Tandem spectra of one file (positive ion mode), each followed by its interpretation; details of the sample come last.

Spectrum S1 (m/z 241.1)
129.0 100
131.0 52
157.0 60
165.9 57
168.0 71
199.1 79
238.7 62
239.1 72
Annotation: Tentative composition C9H14NaO6+. A better scan would help confirm this. It comes off at 3.6 min.

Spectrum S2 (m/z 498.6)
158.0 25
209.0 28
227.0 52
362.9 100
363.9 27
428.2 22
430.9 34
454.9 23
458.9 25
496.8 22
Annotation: Reads as inorganic or metal-containing ion. Confidence 0.65. It comes off at 8.9 min.

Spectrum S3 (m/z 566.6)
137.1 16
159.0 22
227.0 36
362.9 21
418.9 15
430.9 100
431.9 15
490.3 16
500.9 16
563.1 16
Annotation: Reads as inorganic or metal-containing ion. Confidence 0.65. It comes off at 9.0 min.

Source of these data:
Sample origin: Homo sapiens
MS platform: maXis
Preparation in this study: Moist swabs (50% ethanol), extracted in ethanol-water (1:1); reverse-phase C18 LC, ESI positive, Bruker maXis Impact MS/MS.
Clinical group: healthy
Method: electrospray ionization (positive), C18 reverse phase, maXis Impact
Extract: ethanol-water (1:1)
Material: skin swab
Dataset: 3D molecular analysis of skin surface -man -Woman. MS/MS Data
